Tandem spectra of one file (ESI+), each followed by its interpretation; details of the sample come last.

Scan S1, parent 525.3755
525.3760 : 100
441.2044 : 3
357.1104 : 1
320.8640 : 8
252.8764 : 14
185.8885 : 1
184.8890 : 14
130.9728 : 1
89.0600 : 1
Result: Ion formula probably C28H54NaO7+. This ion alone may not settle the call. Elutes at 6.8 min.

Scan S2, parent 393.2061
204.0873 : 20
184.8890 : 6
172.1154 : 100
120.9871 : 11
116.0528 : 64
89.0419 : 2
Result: Peaks explained: 204.0873 C9H18NS2+, 172.1154 C9H18NS+, 116.0528 C5H10NS+. Likely formula C18H36N2OS3 ([M+H]+, ion C18H37N2OS3+). Elutes at 6.9 min.
Chance of each structure for C18H36N2OS3 [M+H]+: CCCCN(CCCC)C(=O)SSC(=S)N(CCCC)CCCC (in silico), p=0.10; CCCCN(CCCC)C(=S)S(=O)C(=S)N(CCCC)CCCC (in silico), p=0.05; other, p=0.85

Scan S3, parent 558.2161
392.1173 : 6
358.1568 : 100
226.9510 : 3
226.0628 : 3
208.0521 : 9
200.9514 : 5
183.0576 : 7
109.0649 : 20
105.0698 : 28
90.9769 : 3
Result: Small ions: 109.0649 C7H9O+, 105.0698 C8H9+. Elutes at 6.9 min.

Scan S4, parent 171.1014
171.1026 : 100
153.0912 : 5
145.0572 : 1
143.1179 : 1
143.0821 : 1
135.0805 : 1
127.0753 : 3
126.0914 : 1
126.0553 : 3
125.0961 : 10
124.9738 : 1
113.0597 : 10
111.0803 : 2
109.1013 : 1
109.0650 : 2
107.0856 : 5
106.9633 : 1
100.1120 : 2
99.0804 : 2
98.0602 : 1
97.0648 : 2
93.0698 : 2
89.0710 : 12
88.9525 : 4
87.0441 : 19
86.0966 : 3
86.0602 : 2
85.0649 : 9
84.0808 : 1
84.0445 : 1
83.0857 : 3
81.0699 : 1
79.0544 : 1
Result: Precursor loses H2O to 153.0912, CH2O2 to 125.0961, C2H4O2 to 111.0803, CH2O2 + H2O to 107.0856. Small ions: 125.0961 C8H13O+, 113.0597 C6H9O2+, 87.0441 C4H7O2+. Elutes at 1.8 min.

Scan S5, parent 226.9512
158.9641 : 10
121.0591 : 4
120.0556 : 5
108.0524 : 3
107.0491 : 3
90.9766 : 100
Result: Probably not a sample metabolite as such: salt cluster ion, C3HO4F3Na3+. A better scan would help confirm this. Elutes at 5.3 min.

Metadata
Species: Homo sapiens
Mass spectrometer: Q Exactive
Material: tooth powder
Extract: methanol-water (1:1)
Clinical group: no disease reported
Method: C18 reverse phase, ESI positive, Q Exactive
Title: phase2 1000 teeth
